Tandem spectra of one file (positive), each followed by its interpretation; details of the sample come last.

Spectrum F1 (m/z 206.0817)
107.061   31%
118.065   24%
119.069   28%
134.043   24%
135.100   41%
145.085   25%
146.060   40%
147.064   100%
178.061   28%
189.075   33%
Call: Ion formula probably C11H12NO3+. A better scan would help confirm this. Much of the strong signal is not assigned to this ion. CE 50.

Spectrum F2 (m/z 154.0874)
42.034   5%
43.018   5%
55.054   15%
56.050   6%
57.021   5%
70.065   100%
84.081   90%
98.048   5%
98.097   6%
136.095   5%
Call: Likely formula C8H11NO2 ([M+H]+, ion C8H12NO2+). CE 80.
Annotated peaks: 42.034: C2H4N+ | 43.018: C2H3O+ | 55.054: C4H7+ | 56.050: C3H6N+ | 70.065: C4H8N+ | 84.081: C5H10N+ | 98.097: C6H12N+

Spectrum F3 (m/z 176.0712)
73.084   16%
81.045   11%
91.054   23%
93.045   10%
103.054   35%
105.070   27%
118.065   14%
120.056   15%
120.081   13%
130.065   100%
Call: Likely formula C10H9NO2 ([M+H]+, ion C10H10NO2+). CE 90.
Annotated peaks: 91.054: C7H7+ | 103.054: C8H7+ | 105.070: C8H9+ | 118.065: C8H8N+ | 120.081: C8H10N+ | 130.065: C9H8N+

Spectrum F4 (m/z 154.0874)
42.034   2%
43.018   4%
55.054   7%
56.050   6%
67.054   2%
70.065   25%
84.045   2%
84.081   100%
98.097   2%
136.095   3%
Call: Likely formula C8H11NO2 ([M+H]+, ion C8H12NO2+). CE 80.
Annotated peaks: 43.018: C2H3O+ | 55.054: C4H7+ | 56.050: C3H6N+ | 70.065: C4H8N+ | 84.081: C5H10N+

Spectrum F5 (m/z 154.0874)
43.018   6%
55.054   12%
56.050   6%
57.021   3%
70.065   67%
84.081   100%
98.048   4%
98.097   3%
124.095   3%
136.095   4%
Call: Likely formula C8H11NO2 ([M+H]+, ion C8H12NO2+). CE 80.
Annotated peaks: 43.018: C2H3O+ | 55.054: C4H7+ | 56.050: C3H6N+ | 70.065: C4H8N+ | 84.081: C5H10N+

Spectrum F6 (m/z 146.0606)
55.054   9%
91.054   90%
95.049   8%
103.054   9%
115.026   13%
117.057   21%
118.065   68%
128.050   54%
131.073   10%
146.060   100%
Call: Ion formula probably C9H8NO+. Possibly formed in the source. CE 80.
Annotated peaks: 91.054: C7H7+ | 103.054: C8H7+ | 117.057: C8H7N+• | 118.065: C8H8N+ | 128.050: C9H6N+ | 146.060: C9H8NO+ (precursor)

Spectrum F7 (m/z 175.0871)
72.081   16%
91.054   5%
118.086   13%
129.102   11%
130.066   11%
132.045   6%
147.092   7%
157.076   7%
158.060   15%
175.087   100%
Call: Ion formula probably C10H11N2O+. CE 30.
Annotated peaks: 91.054: C7H7+ | 130.066: C9H8N+ | 132.045: C8H6NO+ | 147.092: C9H11N2+ | 157.076: C10H9N2+ | 158.060: C10H8NO+ | 175.087: C10H11N2O+ (precursor)

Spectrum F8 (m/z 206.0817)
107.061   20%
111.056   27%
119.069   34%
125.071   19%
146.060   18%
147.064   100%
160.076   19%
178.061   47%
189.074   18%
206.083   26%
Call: Ion formula probably C11H12NO3+. A better scan would help confirm this. Much of the strong signal is not assigned to this ion. CE 50.

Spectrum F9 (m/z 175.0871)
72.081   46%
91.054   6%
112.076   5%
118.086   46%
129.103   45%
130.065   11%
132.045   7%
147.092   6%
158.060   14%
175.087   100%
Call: Ion formula probably C10H11N2O+. CE 30.

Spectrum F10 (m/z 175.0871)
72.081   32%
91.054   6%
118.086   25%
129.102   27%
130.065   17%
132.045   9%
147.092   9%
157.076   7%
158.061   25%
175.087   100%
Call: Ion formula probably C10H11N2O+. CE 30.

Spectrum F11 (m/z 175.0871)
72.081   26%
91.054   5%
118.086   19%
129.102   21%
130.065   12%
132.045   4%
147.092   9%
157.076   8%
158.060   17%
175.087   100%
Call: Ion formula probably C10H11N2O+. CE 30.

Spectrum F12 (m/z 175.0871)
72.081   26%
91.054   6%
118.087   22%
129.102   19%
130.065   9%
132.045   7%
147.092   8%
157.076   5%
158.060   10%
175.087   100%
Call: Ion formula probably C10H11N2O+. CE 30.

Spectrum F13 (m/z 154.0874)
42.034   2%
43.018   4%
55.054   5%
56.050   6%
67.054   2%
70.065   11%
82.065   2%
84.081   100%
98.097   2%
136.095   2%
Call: The ion is C8H12NO2+. CE 80.
Structure candidates for C8H13NO3 [M+H-H2O]+, most likely first: 1-acetylpiperidine-2-carboxylic acid, CC(=O)N1CCCCC1C(=O)O: 21% | none of these: 79%
Annotated peaks: 43.018: C2H3O+ | 55.054: C4H7+ | 56.050: C3H6N+ | 70.065: C4H8N+ | 84.081: C5H10N+

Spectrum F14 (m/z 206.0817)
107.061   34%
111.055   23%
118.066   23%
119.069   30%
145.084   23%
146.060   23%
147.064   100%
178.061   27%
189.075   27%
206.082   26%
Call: The ion is C11H12NO3+. Much of the strong signal is not assigned to this ion. CE 50.

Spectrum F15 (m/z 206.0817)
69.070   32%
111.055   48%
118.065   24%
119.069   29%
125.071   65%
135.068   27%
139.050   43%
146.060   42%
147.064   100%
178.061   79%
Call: Ion formula probably C11H12NO3+. A better scan would help confirm this. Much of the strong signal is not assigned to this ion. CE 50.

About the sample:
Organism: Bacteroides uniformis
Mass spectrometer: Thermo Orbitrap Exploris 480
Sample metadata: strain: strain D4; medium: tryptic soy broth; material: culture supernatant; chromatography: Reversed phase; CORTECS UPLC T3 (50 x 2.1mm, 1.6um); sample source: Human gut bacteria; condition: MECFS
Study: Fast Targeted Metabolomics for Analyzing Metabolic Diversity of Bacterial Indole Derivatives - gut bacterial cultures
